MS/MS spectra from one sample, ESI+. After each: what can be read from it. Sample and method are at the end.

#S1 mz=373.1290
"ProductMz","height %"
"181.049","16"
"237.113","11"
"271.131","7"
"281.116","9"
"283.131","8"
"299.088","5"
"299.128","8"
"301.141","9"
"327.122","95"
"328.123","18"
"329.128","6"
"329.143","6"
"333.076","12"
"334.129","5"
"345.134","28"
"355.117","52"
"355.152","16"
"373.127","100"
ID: Precursor loses H2O to 355.117, CO to 345.134, CH2O2 to 327.122. C20H21O7+; most likely C20H20O7 as [M+H]+. No structure assigned. Eluted at 6.4 min.

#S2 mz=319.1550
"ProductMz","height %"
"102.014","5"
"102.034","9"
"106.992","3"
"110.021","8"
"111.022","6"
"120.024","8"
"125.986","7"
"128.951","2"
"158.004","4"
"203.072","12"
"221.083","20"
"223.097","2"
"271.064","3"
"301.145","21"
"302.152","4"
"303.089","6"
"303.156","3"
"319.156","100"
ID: Precursor loses H2O to 301.145. Tentative composition C18H23O5+. A better scan would help confirm this. Eluted at 4.6 min.

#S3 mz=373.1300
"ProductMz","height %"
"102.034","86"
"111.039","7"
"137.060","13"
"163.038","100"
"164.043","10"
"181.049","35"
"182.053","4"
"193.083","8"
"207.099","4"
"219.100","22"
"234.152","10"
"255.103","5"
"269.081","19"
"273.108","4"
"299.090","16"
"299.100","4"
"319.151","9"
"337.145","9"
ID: Tentative composition C20H21O7+. A better scan would help confirm this. Eluted at 6.3 min.

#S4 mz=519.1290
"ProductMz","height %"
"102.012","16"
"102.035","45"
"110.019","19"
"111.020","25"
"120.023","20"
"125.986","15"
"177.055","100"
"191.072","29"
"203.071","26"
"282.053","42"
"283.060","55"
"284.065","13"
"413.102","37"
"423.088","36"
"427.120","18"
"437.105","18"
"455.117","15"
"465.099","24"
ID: Precursor loses 3 H2O to 465.099, CH2O2 + H2O to 455.117. C28H23O10+; most likely C28H22O10 as [M+H]+. No structure assigned. A better scan would help confirm this. Eluted at 4.7 min.
Structure candidates for C28H22O10 [M+H]+, most likely first: Aschernaphthopyrone a, CC1Cc2cc3c(-c4c(O)cc(O)c5c(O)c6c(cc45)CC(C)OC6=O)c(O)cc(O)c3c(O)c2C(=O)O1 (0.13) | Aschernaphthopyrone b, CC1Cc2cc3cc(O)c(-c4c(O)cc5cc6c(c(O)c5c4O)C(=O)OC(C)C6)c(O)c3c(O)c2C(=O)O1 (0.11) | something else (0.76)

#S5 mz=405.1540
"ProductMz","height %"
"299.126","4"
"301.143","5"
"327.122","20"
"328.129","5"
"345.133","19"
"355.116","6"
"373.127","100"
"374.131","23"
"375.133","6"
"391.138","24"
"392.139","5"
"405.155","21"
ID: Precursor loses CH4O to 373.127, C2H4O2 to 345.133. Tentative composition C21H25O8+. Eluted at 6.4 min.

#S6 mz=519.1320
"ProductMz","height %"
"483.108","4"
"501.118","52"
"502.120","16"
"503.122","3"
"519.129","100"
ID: Precursor loses H2O to 501.118. C28H23O10+; most likely C28H22O10 as [M+H]+. No structure assigned. Eluted at 4.7 min.
Structure candidates for C28H22O10 [M+H]+, most likely first: Aschernaphthopyrone a, CC1Cc2cc3c(-c4c(O)cc(O)c5c(O)c6c(cc45)CC(C)OC6=O)c(O)cc(O)c3c(O)c2C(=O)O1 (0.16) | Aschernaphthopyrone b, CC1Cc2cc3cc(O)c(-c4c(O)cc5cc6c(c(O)c5c4O)C(=O)OC(C)C6)c(O)c3c(O)c2C(=O)O1 (0.13) | something else (0.71)

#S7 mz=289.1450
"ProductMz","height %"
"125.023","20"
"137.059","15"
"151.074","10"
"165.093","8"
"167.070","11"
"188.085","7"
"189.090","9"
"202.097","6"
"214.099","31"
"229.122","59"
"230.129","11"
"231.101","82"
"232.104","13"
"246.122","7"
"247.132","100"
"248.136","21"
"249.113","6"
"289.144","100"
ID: Precursor loses C2H4O2 to 229.122. Tentative composition C17H21O4+. Eluted at 4.7 min.

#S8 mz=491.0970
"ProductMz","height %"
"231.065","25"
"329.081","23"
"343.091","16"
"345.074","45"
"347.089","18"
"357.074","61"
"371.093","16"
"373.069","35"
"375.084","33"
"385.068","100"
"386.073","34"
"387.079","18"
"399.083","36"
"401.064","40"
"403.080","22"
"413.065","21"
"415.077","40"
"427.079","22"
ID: Precursor loses CH2O2 + H2O to 427.079. Tentative composition C26H19O10+. Eluted at 6.6 min.

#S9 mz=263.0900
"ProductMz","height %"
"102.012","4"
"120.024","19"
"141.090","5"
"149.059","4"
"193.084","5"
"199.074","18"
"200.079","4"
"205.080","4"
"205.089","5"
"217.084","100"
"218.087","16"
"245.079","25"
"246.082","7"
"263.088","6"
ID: Precursor loses H2O to 245.079, CH2O2 to 217.084, CH2O2 + H2O to 199.074. Tentative composition C14H15O5+. Eluted at 4.3 min.

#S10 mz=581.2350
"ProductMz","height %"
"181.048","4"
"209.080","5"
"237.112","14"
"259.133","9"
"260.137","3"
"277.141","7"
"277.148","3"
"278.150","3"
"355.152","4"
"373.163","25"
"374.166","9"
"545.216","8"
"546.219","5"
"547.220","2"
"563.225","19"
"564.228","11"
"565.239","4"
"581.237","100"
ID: Precursor loses H2O to 563.225, 2 H2O to 545.216. Tentative composition C30H38NaO10+. Eluted at 6.3 min.

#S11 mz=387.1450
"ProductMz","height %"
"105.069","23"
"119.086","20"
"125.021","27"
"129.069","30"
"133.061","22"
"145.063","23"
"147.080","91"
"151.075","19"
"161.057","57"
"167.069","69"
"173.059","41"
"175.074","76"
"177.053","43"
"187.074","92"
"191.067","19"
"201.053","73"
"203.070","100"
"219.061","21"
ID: C21H23O7+; most likely C21H22O7 as [M+H]+. No structure assigned. Eluted at 4.8 min.
Structure candidates for C21H22O7 [M+H]+, most likely first: COc1cc2c(cc1O)CC1COC(=O)C1C2c1cc(OC)c(O)c(OC)c1 (0.15) | COc1cc(C2c3cc(O)c(O)cc3CC3COC(=O)C32)cc(OC)c1OC (0.14) | COc1ccc(C2c3cc(O)c(O)cc3CC3COC(=O)C32)c(OC)c1OC (0.13) | COc1cc2c(cc1O)C(c1cc(OC)c(O)c(OC)c1)C1C(=O)OCC1C2 (0.09) | something else (0.49)

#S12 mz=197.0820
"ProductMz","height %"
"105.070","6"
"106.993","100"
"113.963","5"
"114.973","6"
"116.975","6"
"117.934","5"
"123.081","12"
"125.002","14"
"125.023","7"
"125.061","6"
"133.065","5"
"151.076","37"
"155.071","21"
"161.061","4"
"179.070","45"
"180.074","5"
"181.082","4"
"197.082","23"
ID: Precursor loses C2H2O to 155.071, CH2O2 to 151.076, C2H2O3 to 123.081. Ion formula C10H13O4+; adduct and structure open. Eluted at 4.7 min.

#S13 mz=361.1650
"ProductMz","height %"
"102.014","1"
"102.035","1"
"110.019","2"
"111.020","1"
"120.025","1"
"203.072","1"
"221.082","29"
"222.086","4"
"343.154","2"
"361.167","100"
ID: C20H25O6+; most likely C20H24O6 as [M+H]+. No structure assigned. Eluted at 4.8 min.

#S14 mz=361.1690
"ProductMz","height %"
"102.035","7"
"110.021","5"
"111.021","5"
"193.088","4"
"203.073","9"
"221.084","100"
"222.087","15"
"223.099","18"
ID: C20H25O6+; most likely C20H24O6 as [M+H]+. No structure assigned. Much of the strong signal is not assigned to this ion. Eluted at 4.9 min.

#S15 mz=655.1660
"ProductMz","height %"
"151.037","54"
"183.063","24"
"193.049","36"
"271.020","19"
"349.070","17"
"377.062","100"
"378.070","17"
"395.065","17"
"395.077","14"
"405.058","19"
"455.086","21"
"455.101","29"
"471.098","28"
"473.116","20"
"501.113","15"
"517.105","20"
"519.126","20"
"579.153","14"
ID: Tentative composition C32H31O15+. Eluted at 6.5 min.

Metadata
Species named by the depositors: Fungi
Acquired on: Xevo G2-S QTof
Study design: Metabolomic survey of fungal isolates from different sources in the Brazilian Amazon. Each isolate was cultured on solid medium and extracted with ethyl acetate; no experimental comparison is designed.
Medium: solid medium
Extract: ethyl acetate
Material: fungal culture extract
Method: Xevo G2-S QTof, C18 reverse phase, ESI positive
Study: Fungi from Brazilian Amazon -.
